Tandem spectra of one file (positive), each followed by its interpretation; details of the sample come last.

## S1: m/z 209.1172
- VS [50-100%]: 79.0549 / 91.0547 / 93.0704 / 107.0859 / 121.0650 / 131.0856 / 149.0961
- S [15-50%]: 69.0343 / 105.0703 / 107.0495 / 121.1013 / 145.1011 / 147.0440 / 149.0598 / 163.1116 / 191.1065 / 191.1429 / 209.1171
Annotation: [M+H-H2O]+ of C12H18O4; a weak lead is 12-hydroxyjasmonic acid, O=C(O)CC1CCC(=O)C1CC=CCCO or something close to it. Energy setting: 27.5.
Peak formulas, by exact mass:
  209.1171 C12H17O3+ precursor
  191.1065 C12H15O2+ (H2O lost)
  163.1116 C11H15O+ (CH2O2 lost)
  149.0961 C10H13O+ (C2H4O2 lost)
  149.0598 C9H9O2+ (C3H8O lost)
  147.0440 C9H7O2+ (C3H10O lost)
  145.1011 C11H13+ (CH2O2 + H2O lost)
  131.0856 C10H11+ (C2H6O3 lost)
  121.1013 C9H13+ (C3H4O3 lost)
  121.0650 C8H9O+ (C4H8O2 lost)
  107.0859 C8H11+
  107.0495 C7H7O+
  105.0703 C8H9+
  93.0704 C7H9+
  91.0547 C7H7+
  79.0549 C6H7+
  69.0343 C4H5O+
Candidates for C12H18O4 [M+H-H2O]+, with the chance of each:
  12-hydroxyjasmonic acid, O=C(O)CC1CCC(=O)C1CC=CCCO (22%)
  4'-hydroxyjasmonic acid, CC(O)C=CCC1C(=O)CCC1CC(=O)O (6%)
  something else (72%)

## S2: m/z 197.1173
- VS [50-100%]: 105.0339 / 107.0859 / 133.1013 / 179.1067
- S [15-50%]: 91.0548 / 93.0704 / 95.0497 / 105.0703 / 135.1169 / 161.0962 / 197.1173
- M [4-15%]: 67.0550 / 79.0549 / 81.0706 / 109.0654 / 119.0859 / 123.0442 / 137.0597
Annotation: [M+H]+ of C11H16O3; best candidate, uncertain: Loliolide, CC1(C)CC(O)CC2(C)OC(=O)C=C12. Energy setting: 27.5.
Peak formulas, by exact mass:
  197.1173 C11H17O3+ precursor
  179.1067 C11H15O2+ (H2O lost)
  161.0962 C11H13O+ (2 H2O lost)
  137.0597 C8H9O2+ (C3H8O lost)
  135.1169 C10H15+ (CH2O3 lost)
  133.1013 C10H13+ (CH2O2 + H2O lost)
  123.0442 C7H7O2+ (C4H10O lost)
  119.0859 C9H11+ (C2H6O3 lost)
  109.0654 C7H9O+ (C4H8O2 lost)
  107.0859 C8H11+ (C3H6O3 lost)
  105.0703 C8H9+ (C3H8O3 lost)
  105.0339 C7H5O+ (C4H12O2 lost)
  95.0497 C6H7O+
  93.0704 C7H9+
  91.0548 C7H7+
  81.0706 C6H9+
  79.0549 C6H7+
  67.0550 C5H7+
Candidates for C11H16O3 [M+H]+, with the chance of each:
  Loliolide, CC1(C)CC(O)CC2(C)OC(=O)C=C12 (70%)
  CC1C2CC(C1CO)C1C(=O)OCC21 (5%)
  something else (25%)

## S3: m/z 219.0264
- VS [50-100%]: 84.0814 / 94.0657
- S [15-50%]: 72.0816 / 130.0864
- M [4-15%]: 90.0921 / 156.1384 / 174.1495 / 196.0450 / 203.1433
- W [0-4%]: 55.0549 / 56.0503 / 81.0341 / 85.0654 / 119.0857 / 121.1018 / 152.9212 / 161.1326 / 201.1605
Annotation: Not annotated. Energy setting: 27.5.

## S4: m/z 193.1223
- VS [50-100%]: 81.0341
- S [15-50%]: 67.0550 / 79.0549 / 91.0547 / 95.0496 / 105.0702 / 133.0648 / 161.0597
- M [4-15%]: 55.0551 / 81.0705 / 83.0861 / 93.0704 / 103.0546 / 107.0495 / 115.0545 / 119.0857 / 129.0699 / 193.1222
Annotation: Best ion formula, uncertain: C12H17O2+. This spectrum alone may not be enough to confirm it. Energy setting: 27.5.
Peak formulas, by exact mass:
  193.1222 C12H17O2+ precursor
  133.0648 C9H9O+ (C3H8O lost)
  129.0699 C10H9+ (C2H8O2 lost)
  119.0857 C9H11+ (C3H6O2 lost)
  115.0545 C9H7+ (C3H10O2 lost)
  107.0495 C7H7O+ (C5H10O lost)
  105.0702 C8H9+ (C4H8O2 lost)
  103.0546 C8H7+ (C4H10O2 lost)
  95.0496 C6H7O+ (C6H10O lost)
  93.0704 C7H9+
  91.0547 C7H7+
  83.0861 C6H11+
  81.0705 C6H9+
  81.0341 C5H5O+
  79.0549 C6H7+
  67.0550 C5H7+
  55.0551 C4H7+
Candidates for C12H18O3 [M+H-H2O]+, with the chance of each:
  2-furan-octanoic acid, O=C(O)CCCCCCCc1ccco1 (32%)
  something else (68%)

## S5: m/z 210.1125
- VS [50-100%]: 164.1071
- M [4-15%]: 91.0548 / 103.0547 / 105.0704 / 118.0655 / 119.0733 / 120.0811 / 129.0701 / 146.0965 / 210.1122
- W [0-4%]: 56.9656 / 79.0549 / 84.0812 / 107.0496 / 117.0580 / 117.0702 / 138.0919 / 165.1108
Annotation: [M+H]+ of C11H15NO3; best candidate, uncertain: 2-(2-hydroxyethylamino)-3-phenylpropanoic acid, O=C(O)C(Cc1ccccc1)NCCO. Energy setting: 27.5.
Peak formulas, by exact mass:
  210.1122 C11H16NO3+ precursor
  164.1071 C10H14NO+ (CH2O2 lost)
  146.0965 C10H12N+ (CH2O2 + H2O lost)
  129.0701 C10H9+ (CH7NO3 lost)
  120.0811 C8H10N+ (C3H6O3 lost)
  118.0655 C8H8N+ (C3H8O3 lost)
  105.0704 C8H9+
  103.0547 C8H7+
  91.0548 C7H7+
Candidates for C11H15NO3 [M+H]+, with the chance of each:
  2-(2-hydroxyethylamino)-3-phenylpropanoic acid, O=C(O)C(Cc1ccccc1)NCCO (65%)
  something else (35%)

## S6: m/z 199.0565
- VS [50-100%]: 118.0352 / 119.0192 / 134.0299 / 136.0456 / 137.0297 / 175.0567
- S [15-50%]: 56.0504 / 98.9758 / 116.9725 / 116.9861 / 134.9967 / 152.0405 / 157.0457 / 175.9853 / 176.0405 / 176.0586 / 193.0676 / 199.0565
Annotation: Mass differences fit C2H2O to 157.0457. Energy setting: 27.5.

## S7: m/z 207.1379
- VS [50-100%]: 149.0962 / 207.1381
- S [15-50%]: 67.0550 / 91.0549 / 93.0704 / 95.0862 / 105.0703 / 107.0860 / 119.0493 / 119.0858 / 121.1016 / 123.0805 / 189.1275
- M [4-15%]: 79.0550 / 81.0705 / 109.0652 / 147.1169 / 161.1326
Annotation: Likely formula C13H18O2 ([M+H]+, ion C13H19O2+). Energy setting: 27.5.
Peak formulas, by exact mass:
  207.1381 C13H19O2+ precursor
  189.1275 C13H17O+ (H2O lost)
  161.1326 C12H17+ (CH2O2 lost)
  149.0962 C10H13O+ (C3H6O lost)
  147.1169 C11H15+ (C2H4O2 lost)
  123.0805 C8H11O+ (C5H8O lost)
  121.1016 C9H13+ (C4H6O2 lost)
  119.0858 C9H11+ (C4H8O2 lost)
  119.0493 C8H7O+ (C5H12O lost)
  109.0652 C7H9O+ (C6H10O lost)
  107.0860 C8H11+
  105.0703 C8H9+
  95.0862 C7H11+
  93.0704 C7H9+
  91.0549 C7H7+
  81.0705 C6H9+
  79.0550 C6H7+
  67.0550 C5H7+
Candidates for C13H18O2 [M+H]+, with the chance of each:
  4-Oxo-b-ionone, CC(=O)C=CC1=C(C)C(=O)CCC1(C)C (6%)
  3,5,5-trimethyl-4-[(E)-3-oxobut-1-enyl]cyclohex-3-en-1-one, CC(=O)C=CC1=C(C)CC(=O)CC1(C)C (4%)
  something else (90%)

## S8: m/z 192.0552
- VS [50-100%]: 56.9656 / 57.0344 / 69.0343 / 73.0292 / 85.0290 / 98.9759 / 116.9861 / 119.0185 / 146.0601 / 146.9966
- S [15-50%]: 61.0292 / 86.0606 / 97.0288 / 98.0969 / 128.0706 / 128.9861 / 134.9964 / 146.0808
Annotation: Mass differences fit C2H7N to 146.9966. Fragments with one fitting formula: 146.0808 C6H12NO3+, 128.0706 C6H10NO2+, 97.0288 C5H5O2+, 86.0606 C4H8NO+. Energy setting: 27.5.

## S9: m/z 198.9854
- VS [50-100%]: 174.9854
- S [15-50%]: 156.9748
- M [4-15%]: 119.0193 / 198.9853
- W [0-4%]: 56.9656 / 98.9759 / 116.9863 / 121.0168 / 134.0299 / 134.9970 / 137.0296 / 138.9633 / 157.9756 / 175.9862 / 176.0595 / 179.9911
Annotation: Reads as inorganic or metal-containing ion. Energy setting: 27.5.

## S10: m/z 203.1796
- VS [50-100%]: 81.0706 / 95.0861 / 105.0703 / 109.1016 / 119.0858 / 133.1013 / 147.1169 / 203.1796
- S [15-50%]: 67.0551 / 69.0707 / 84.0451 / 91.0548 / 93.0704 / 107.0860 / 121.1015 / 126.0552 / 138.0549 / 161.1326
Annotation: Mass differences fit C3H6 to 161.1326, C4H8 to 147.1169. Fragments with one fitting formula: 161.1326 C12H17+, 147.1169 C11H15+, 133.1013 C10H13+, 121.1015 C9H13+, 119.0858 C9H11+, 109.1016 C8H13+, 107.0860 C8H11+, 105.0703 C8H9+, 95.0861 C7H11+, 93.0704 C7H9+, 91.0548 C7H7+. Possible markers: 91.0548 (benzyl or tropylium). Energy setting: 27.5.

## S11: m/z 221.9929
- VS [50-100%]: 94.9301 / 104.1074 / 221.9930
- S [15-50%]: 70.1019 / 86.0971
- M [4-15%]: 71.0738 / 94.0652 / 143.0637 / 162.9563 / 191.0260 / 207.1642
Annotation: No annotation. Energy setting: 27.5.

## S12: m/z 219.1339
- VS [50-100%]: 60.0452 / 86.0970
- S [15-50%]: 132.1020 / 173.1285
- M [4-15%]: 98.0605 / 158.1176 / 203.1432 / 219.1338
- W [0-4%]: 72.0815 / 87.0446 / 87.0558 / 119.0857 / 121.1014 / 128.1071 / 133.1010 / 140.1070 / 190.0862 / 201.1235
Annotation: [M+H]+ of C9H18N2O4; a weak lead is Serylleucine, CC(C)CC(NC(=O)C(N)CO)C(=O)O or something close to it. Class: Carboxylic acids and derivatives. Energy setting: 27.5.
Peak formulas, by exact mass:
  219.1338 C9H19N2O4+ precursor
  173.1285 C8H17N2O2+ (CH2O2 lost)
  158.1176 C8H16NO2+ (CH3NO2 lost)
  132.1020 C6H14NO2+ (C3H5NO2 lost)
  98.0605 C5H8NO+
  86.0970 C5H12N+
  60.0452 C2H6NO+
Candidates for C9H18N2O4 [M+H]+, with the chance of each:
  Serylleucine, CC(C)CC(NC(=O)C(N)CO)C(=O)O (64%)
  Ser-Ile, CCC(C)C(NC(=O)C(N)CO)C(=O)O (5%)
  something else (31%)

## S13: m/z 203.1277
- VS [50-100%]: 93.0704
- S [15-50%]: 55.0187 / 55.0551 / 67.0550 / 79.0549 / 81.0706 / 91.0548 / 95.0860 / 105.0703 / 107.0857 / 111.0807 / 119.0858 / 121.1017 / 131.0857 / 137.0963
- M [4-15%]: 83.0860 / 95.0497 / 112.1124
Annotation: Likely formula C10H18O4 ([M+H]+, ion C10H19O4+). Energy setting: 27.5.
Peak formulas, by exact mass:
  137.0963 C9H13O+ (CH6O3 lost)
  131.0857 C10H11+ (H8O4 lost)
  121.1017 C9H13+ (CH6O4 lost)
  119.0858 C9H11+ (CH8O4 lost)
  111.0807 C7H11O+ (C3H8O3 lost)
  107.0857 C8H11+ (C2H8O4 lost)
  105.0703 C8H9+ (C2H10O4 lost)
  95.0860 C7H11+
  95.0497 C6H7O+
  93.0704 C7H9+
  91.0548 C7H7+
  83.0860 C6H11+
  81.0706 C6H9+
  79.0549 C6H7+
  67.0550 C5H7+
  55.0551 C4H7+
  55.0187 C3H3O+

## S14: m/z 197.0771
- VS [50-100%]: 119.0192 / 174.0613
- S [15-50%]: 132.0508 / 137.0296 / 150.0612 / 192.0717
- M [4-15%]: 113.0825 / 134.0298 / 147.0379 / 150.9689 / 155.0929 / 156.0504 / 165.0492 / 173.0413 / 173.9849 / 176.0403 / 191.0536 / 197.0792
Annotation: Fragments with one fitting formula: 113.0825 C4H9N4+. Energy setting: 27.5.

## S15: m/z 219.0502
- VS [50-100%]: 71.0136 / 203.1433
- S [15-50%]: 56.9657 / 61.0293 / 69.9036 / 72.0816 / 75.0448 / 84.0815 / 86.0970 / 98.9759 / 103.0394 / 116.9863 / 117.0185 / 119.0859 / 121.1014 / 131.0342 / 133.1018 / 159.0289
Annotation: Mass differences fit C2H4O2 to 159.0289. Fragments with one fitting formula: 159.0289 C6H7O5+, 131.0342 C5H7O4+, 117.0185 C4H5O4+, 103.0394 C4H7O3+. Energy setting: 27.5.

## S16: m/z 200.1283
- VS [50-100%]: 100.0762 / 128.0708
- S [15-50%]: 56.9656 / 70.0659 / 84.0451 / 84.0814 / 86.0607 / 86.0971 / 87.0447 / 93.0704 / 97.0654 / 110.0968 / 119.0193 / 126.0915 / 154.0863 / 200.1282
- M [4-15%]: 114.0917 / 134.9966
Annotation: Likely formula C10H17NO3 ([M+H]+, ion C10H18NO3+). Energy setting: 27.5.
Peak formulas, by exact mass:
  200.1282 C10H18NO3+ precursor
  154.0863 C8H12NO2+ (C2H6O lost)
  128.0708 C6H10NO2+ (C4H8O lost)
  126.0915 C7H12NO+ (C3H6O2 lost)
  114.0917 C6H12NO+ (C4H6O2 lost)
  110.0968 C7H12N+ (C3H6O3 lost)
  100.0762 C5H10NO+
  97.0654 C6H9O+
  93.0704 C7H9+
  87.0447 C4H7O2+
  86.0971 C5H12N+
  86.0607 C4H8NO+
  84.0814 C5H10N+
  84.0451 C4H6NO+
  70.0659 C4H8N+

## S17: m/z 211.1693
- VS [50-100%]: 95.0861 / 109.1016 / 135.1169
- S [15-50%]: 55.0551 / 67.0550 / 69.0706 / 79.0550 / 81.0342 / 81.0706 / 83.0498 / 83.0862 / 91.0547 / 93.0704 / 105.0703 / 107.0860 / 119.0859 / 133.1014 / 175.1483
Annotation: Likely formula C13H22O2 ([M+H]+, ion C13H23O2+). Energy setting: 27.5.
Peak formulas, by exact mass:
  175.1483 C13H19+ (2 H2O lost)
  135.1169 C10H15+ (C3H8O2 lost)
  133.1014 C10H13+ (C3H10O2 lost)
  109.1016 C8H13+
  107.0860 C8H11+
  105.0703 C8H9+
  95.0861 C7H11+
  93.0704 C7H9+
  91.0547 C7H7+
  83.0862 C6H11+
  83.0498 C5H7O+
  81.0706 C6H9+
  81.0342 C5H5O+
  79.0550 C6H7+
  69.0706 C5H9+
  67.0550 C5H7+
  55.0551 C4H7+

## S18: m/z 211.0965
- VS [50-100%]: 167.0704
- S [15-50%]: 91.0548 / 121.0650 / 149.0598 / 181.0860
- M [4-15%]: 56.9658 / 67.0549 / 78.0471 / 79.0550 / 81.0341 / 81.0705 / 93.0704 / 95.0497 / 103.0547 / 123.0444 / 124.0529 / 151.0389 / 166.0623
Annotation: Best ion formula, uncertain: C11H15O4+. This spectrum alone may not be enough to confirm it. Energy setting: 27.5.
Peak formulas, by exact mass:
  181.0860 C10H13O3+ (CH2O lost)
  167.0704 C9H11O3+ (C2H4O lost)
  151.0389 C8H7O3+ (C3H8O lost)
  149.0598 C9H9O2+ (C2H6O2 lost)
  123.0444 C7H7O2+ (C4H8O2 lost)
  121.0650 C8H9O+ (C3H6O3 lost)
  103.0547 C8H7+
  95.0497 C6H7O+
  93.0704 C7H9+
  91.0548 C7H7+
  81.0705 C6H9+
  81.0341 C5H5O+
  79.0550 C6H7+
  67.0549 C5H7+
Candidates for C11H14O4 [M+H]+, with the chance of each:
  3-(4-hydroxy-3,5-dimethoxyphenyl)propanal, COc1cc(CCC=O)cc(OC)c1O (11%)
  something else (89%)

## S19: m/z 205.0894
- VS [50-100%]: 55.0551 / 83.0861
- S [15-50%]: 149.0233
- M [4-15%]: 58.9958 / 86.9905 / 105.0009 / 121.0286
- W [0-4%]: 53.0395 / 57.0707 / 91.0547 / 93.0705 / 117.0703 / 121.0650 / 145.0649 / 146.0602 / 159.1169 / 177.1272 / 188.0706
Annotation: Best ion formula, uncertain: C9H17O3S+. Energy setting: 27.5.
Peak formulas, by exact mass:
  105.0009 C3H5O2S+
  86.9905 C3H3OS+
  83.0861 C6H11+
  58.9958 C2H3S+
  55.0551 C4H7+
Candidates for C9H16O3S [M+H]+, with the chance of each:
  6-hydroxyhexyl 2-sulfanylprop-2-enoate, C=C(S)C(=O)OCCCCCCO (23%)
  something else (77%)

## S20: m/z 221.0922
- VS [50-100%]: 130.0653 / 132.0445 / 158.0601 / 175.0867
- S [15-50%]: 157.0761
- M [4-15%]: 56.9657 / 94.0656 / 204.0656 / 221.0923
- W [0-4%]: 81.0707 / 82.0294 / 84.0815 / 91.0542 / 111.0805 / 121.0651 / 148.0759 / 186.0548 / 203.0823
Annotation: [M+H]+ of C11H12N2O3; best candidate, uncertain: Oxindolylalanine, NC(CC1C(=O)Nc2ccccc21)C(=O)O. Energy setting: 27.5.
Peak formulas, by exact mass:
  221.0923 C11H13N2O3+ precursor
  204.0656 C11H10NO3+ (NH3 lost)
  175.0867 C10H11N2O+ (CH2O2 lost)
  158.0601 C10H8NO+ (CH5NO2 lost)
  157.0761 C10H9N2+ (CH2O2 + H2O lost)
  132.0445 C8H6NO+ (C3H7NO2 lost)
  130.0653 C9H8N+ (C2H5NO3 lost)
  94.0656 C6H8N+
Candidates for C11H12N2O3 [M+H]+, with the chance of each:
  Oxindolylalanine, NC(CC1C(=O)Nc2ccccc21)C(=O)O (62%)
  O=C(O)C1CC2c3ccccc3NOC2N1 (4%)
  2-(3-amino-2-oxo-3,4-dihydro-1H-quinolin-4-yl)acetic acid, NC1C(=O)Nc2ccccc2C1CC(=O)O (4%)
  O=C(O)C1CC2(O)c3ccccc3NC2N1 (3%)
  something else (27%)

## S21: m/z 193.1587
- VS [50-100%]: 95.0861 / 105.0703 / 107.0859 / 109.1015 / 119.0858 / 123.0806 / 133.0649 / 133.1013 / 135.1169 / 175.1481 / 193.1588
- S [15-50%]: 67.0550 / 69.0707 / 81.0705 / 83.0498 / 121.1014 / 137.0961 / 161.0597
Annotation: Mass differences fit H2O to 175.1481, C4H8 to 137.0961. Fragments with one fitting formula: 137.0961 C9H13O+, 135.1169 C10H15+, 133.1013 C10H13+, 123.0806 C8H11O+, 121.1014 C9H13+, 119.0858 C9H11+, 109.1015 C8H13+, 107.0859 C8H11+, 105.0703 C8H9+, 95.0861 C7H11+. Energy setting: 27.5.

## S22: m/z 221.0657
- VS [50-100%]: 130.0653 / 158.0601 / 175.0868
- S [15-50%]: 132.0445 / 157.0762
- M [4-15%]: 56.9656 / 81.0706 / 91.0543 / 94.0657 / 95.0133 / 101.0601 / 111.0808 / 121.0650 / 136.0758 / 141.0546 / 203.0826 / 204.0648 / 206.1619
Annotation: Best ion formula, uncertain: C8H13O7+. This spectrum alone may not be enough to confirm it. Much of the strong signal is not assigned to this ion. Energy setting: 27.5.

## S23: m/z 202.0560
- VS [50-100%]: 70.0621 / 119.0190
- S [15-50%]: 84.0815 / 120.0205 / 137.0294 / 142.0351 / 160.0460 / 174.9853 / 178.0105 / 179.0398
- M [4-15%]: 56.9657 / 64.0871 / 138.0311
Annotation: Mass differences fit C2H2O to 160.0460, C2H4O2 to 142.0351. Energy setting: 27.5.

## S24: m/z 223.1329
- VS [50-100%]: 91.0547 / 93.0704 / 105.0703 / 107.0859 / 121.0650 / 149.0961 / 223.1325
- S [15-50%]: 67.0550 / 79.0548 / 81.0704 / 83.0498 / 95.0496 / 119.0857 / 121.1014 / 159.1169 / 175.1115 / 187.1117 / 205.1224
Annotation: Mass differences fit H2O to 205.1224, 2 H2O to 187.1117, CH2O2 + H2O to 159.1169. Fragments with one fitting formula: 159.1169 C12H15+, 149.0961 C10H13O+, 121.1014 C9H13+, 121.0650 C8H9O+, 119.0857 C9H11+, 107.0859 C8H11+, 105.0703 C8H9+, 95.0496 C6H7O+, 93.0704 C7H9+, 91.0547 C7H7+, 81.0704 C6H9+. Possible markers: 91.0547 (benzyl or tropylium). Energy setting: 27.5.

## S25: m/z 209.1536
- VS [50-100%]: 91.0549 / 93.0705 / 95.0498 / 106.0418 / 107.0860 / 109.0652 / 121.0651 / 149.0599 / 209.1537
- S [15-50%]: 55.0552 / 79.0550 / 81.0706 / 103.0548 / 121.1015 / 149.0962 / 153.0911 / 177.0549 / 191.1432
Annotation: Likely formula C13H20O2 ([M+H]+, ion C13H21O2+). Energy setting: 27.5.
Peak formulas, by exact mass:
  209.1537 C13H21O2+ precursor
  191.1432 C13H19O+ (H2O lost)
  153.0911 C9H13O2+ (C4H8 lost)
  149.0962 C10H13O+ (C3H8O lost)
  121.1015 C9H13+ (C4H8O2 lost)
  121.0651 C8H9O+ (C5H12O lost)
  109.0652 C7H9O+
  107.0860 C8H11+
  106.0418 C7H6O+•
  103.0548 C8H7+
  95.0498 C6H7O+
  93.0705 C7H9+
  91.0549 C7H7+
  81.0706 C6H9+
  79.0550 C6H7+
  55.0552 C4H7+
Candidates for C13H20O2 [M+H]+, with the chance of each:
  CC(=O)C=CC12OC1(C)CCCC2(C)C (10%)
  hydroxy-beta-ionone, CC(=O)C=CC1=C(C)CC(O)CC1(C)C (6%)
  something else (84%)

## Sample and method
Source given for the study: Albizia julibrissin
MS platform: Q Exactive
Data set: Reference metabolome of Albizia julibrissin, several tissues, redundant spectra removed
